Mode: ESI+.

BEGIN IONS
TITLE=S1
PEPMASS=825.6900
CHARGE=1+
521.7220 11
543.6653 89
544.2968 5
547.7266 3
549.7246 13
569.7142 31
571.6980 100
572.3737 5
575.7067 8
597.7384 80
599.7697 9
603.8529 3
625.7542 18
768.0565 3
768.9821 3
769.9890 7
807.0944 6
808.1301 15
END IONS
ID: Composition C51H94NaO6+; not identified further. This scan alone may not settle the call. tR 69.9 min.

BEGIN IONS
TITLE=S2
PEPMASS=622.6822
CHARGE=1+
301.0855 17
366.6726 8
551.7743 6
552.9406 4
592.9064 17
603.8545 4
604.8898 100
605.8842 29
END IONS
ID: Reads as inorganic or metal-containing ion. tR 69.9 min.

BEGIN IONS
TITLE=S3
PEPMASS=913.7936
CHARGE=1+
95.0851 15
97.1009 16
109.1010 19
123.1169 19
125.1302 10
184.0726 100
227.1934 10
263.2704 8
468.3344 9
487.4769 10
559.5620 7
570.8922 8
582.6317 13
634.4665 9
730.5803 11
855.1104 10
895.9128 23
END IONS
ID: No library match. Formula: undetermined. By mass alone: 123.1169 C9H15+, 109.1010 C8H13+, 97.1009 C7H13+, 95.0851 C7H11+. tR 70.1 min.

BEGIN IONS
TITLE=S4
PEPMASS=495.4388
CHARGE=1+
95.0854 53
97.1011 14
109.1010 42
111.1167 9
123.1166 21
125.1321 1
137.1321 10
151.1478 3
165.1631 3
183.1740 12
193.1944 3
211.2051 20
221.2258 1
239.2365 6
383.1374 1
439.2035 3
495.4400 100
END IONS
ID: Tentative composition C31H59O4+. tR 69.8 min.
Peak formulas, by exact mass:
95.0854: C7H11+
97.1011: C7H13+
109.1010: C8H13+
111.1167: C8H15+
123.1166: C9H15+
137.1321: C10H17+
151.1478: C11H19+
165.1631: C12H21+
183.1740: C12H23O+
193.1944: C14H25+
211.2051: C14H27O+
239.2365: C16H31O+
495.4400: C31H59O4+ (precursor)

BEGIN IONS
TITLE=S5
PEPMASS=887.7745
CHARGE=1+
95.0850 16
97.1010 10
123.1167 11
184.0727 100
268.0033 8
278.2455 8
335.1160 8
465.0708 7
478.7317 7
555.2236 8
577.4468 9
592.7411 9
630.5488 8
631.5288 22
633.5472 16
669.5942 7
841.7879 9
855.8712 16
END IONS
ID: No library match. Formula: undetermined. By mass alone: 123.1167 C9H15+, 97.1010 C7H13+, 95.0850 C7H11+. tR 69.9 min.

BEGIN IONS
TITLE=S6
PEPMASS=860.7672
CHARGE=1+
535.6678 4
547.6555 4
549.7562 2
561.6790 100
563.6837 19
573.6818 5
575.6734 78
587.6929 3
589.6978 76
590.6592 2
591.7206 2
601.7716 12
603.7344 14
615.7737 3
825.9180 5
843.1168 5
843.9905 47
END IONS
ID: Composition C54H102NO6+; not identified further. This scan alone may not settle the call. tR 70.4 min.

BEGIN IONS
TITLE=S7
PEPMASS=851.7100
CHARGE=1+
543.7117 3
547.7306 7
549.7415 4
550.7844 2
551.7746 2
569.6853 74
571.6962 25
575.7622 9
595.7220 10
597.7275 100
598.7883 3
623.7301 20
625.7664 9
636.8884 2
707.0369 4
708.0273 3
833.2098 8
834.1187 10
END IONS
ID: Composition C53H96NaO6+; not identified further. This scan alone may not settle the call. tR 70.0 min.

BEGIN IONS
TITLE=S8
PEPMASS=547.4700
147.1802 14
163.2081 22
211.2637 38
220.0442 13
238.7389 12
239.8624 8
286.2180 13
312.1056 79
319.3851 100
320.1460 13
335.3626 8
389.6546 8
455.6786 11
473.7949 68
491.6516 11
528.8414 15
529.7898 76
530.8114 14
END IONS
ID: Composition C35H63O4+; not identified further. This scan alone may not settle the call. tR 70.1 min.

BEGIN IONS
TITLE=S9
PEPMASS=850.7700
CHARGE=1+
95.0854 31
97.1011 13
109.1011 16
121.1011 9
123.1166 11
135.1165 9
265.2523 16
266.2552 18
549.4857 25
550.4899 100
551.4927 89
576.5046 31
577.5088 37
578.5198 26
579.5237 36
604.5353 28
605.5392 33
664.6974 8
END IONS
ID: Tentative composition C53H102NO6+. The selected precursor is its M+2 isotope peak. tR 70.6 min.

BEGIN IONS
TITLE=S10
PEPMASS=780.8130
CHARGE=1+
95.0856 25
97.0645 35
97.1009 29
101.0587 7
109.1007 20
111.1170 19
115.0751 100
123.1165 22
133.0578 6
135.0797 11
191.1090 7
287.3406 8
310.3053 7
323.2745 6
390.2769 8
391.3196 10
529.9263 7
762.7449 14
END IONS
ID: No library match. Formula: undetermined. By mass alone: 123.1165 C9H15+, 111.1170 C8H15+, 109.1007 C8H13+, 97.1009 C7H13+, 95.0856 C7H11+. tR 70.5 min.

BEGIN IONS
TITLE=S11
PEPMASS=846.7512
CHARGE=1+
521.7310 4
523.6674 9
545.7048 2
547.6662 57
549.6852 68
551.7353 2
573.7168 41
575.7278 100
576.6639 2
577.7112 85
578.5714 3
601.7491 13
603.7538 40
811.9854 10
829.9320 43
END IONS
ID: Composition C53H100NO6+; not identified further. This scan alone may not settle the call. tR 70.4 min.

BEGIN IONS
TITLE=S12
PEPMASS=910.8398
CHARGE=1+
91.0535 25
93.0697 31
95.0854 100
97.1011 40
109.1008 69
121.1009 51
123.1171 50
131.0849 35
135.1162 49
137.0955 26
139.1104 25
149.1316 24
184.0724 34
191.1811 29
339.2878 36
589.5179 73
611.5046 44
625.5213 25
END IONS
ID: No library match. Formula: undetermined. By mass alone: 149.1316 C11H17+, 135.1162 C10H15+, 131.0849 C10H11+, 123.1171 C9H15+, 121.1009 C9H13+, 109.1008 C8H13+, 97.1011 C7H13+, 95.0854 C7H11+, 93.0697 C7H9+, 91.0535 C7H7+. Possible markers: 91.0535 (benzyl or tropylium). tR 70.6 min.

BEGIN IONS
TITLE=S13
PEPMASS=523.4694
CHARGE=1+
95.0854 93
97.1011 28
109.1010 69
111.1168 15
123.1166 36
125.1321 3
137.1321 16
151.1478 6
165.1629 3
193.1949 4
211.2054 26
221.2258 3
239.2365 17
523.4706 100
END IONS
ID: Tentative composition C33H63O4+. tR 70.8 min.
Peak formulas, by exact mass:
95.0854: C7H11+
97.1011: C7H13+
109.1010: C8H13+
111.1168: C8H15+
123.1166: C9H15+
137.1321: C10H17+
151.1478: C11H19+
193.1949: C14H25+
211.2054: C14H27O+
239.2365: C16H31O+
523.4706: C33H63O4+ (precursor)

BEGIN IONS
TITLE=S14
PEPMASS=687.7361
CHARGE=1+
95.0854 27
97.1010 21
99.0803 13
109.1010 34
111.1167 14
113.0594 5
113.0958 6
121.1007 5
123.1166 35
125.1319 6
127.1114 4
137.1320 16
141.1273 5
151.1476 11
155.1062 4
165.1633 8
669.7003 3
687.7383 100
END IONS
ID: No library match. Tentative formulas, best first: C48H95O+, score 0.42. By mass alone: 165.1633 C12H21+, 151.1476 C11H19+, 141.1273 C9H17O+, 137.1320 C10H17+, 125.1319 C9H17+, 123.1166 C9H15+, 121.1007 C9H13+, 111.1167 C8H15+, 109.1010 C8H13+, 97.1010 C7H13+, 95.0854 C7H11+. tR 70.0 min.

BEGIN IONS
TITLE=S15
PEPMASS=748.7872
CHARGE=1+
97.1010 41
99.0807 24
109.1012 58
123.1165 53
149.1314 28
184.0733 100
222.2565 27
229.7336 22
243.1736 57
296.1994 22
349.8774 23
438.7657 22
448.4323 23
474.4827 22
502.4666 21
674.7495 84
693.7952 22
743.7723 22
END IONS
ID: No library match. Formula: undetermined. By mass alone: 149.1314 C11H17+, 123.1165 C9H15+, 109.1012 C8H13+, 99.0807 C6H11O+, 97.1010 C7H13+. tR 70.9 min.

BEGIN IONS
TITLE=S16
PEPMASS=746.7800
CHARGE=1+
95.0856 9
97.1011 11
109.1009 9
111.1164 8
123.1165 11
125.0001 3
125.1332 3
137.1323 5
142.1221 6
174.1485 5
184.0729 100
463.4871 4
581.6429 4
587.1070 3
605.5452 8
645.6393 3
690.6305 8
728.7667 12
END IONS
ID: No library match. Formula: undetermined. By mass alone: 137.1323 C10H17+, 123.1165 C9H15+, 111.1164 C8H15+, 109.1009 C8H13+, 97.1011 C7H13+, 95.0856 C7H11+. tR 70.1 min.

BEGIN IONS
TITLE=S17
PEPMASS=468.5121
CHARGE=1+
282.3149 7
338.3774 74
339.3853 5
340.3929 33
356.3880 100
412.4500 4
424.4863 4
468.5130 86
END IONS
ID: C31H66NO+; most likely C31H66NO as [M]+. No structure assigned. tR 70.2 min.
Peak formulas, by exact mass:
282.3149: C19H40N+
338.3774: C23H48N+
340.3929: C23H50N+
356.3880: C23H50NO+
412.4500: C27H58NO+
468.5130: C31H66NO+ (precursor)

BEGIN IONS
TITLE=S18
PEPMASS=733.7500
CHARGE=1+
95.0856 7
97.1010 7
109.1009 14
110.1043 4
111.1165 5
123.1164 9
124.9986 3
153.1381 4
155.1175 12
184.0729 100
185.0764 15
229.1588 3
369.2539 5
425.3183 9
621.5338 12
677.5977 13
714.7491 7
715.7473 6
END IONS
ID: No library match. Formula: undetermined. By mass alone: 123.1164 C9H15+, 109.1009 C8H13+, 97.1010 C7H13+, 95.0856 C7H11+. tR 70.2 min.

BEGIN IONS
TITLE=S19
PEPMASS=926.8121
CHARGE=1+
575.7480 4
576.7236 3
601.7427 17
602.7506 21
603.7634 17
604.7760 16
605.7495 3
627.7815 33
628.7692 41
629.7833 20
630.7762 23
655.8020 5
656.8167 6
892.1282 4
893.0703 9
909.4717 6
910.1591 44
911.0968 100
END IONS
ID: Tentative composition C59H108NO6+. tR 71.0 min.

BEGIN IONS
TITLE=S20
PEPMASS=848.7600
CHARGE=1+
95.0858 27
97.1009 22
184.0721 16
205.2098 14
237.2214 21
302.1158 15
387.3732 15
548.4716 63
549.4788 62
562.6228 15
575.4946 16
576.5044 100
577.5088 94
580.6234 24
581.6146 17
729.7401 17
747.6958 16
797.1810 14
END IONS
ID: Tentative composition C53H100NO6+. The selected precursor is its M+2 isotope peak. tR 69.9 min.

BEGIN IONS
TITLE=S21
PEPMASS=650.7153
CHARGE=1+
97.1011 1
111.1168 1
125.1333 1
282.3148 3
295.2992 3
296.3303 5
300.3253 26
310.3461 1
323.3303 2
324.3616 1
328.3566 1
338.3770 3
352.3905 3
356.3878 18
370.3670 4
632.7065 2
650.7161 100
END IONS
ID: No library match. Tentative formulas, best first: C44H92NO+, score 0.88. Assuming C44H92NO+: fragments: 632.7065 C44H90N+, 356.3878 C23H50NO+, 338.3770 C23H48N+, 328.3566 C21H46NO+, 323.3303 C22H43O+, 310.3461 C21H44N+, 300.3253 C19H42NO+, 296.3303 C20H42N+, 295.2992 C20H39O+, 282.3148 C19H40N+, 97.1011 C7H13+. tR 70.4 min.

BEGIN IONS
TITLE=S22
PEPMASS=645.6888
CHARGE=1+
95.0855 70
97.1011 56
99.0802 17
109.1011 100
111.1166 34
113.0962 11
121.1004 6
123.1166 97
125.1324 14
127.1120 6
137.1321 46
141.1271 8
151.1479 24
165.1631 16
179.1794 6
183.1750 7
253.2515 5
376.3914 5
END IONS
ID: Tentative composition C45H89O+. tR 71.1 min.
Peak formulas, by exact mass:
95.0855: C7H11+
97.1011: C7H13+
99.0802: C6H11O+
109.1011: C8H13+
111.1166: C8H15+
113.0962: C7H13O+
121.1004: C9H13+
123.1166: C9H15+
125.1324: C9H17+
127.1120: C8H15O+
137.1321: C10H17+
141.1271: C9H17O+
151.1479: C11H19+
165.1631: C12H21+
179.1794: C13H23+
183.1750: C12H23O+
253.2515: C17H33O+

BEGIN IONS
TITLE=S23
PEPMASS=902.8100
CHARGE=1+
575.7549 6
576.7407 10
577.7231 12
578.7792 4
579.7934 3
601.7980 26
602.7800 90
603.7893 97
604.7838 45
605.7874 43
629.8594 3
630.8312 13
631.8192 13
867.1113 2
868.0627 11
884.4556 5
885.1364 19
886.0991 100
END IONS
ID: Tentative composition C57H108NO6+. This scan alone may not settle the call. tR 70.9 min.

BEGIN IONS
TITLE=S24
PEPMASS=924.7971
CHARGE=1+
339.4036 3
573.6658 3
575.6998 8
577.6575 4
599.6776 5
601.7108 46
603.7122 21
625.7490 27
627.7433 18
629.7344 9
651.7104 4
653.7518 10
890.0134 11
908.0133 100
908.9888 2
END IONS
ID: Tentative composition C59H106NO6+. tR 70.7 min.

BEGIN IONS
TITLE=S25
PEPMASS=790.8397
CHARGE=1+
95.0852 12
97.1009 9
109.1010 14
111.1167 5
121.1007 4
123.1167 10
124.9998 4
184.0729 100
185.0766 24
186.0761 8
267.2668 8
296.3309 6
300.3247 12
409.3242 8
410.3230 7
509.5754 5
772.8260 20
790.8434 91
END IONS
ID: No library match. Formula: undetermined. By mass alone: 123.1167 C9H15+, 111.1167 C8H15+, 109.1010 C8H13+, 97.1009 C7H13+, 95.0852 C7H11+. tR 70.0 min.

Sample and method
Sample origin: Homo sapiens
Mass spectrometer: LTQ Orbitrap Velos
Study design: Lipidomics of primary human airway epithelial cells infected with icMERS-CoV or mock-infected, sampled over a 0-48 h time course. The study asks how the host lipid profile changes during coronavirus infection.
Sample: treatment: mock infection; method: lipidomics LC-MS/MS positive mode, HSS T3 column, LTQ Orbitrap Velos; material: primary human airway epithelial cells; time: 12 h
Dataset: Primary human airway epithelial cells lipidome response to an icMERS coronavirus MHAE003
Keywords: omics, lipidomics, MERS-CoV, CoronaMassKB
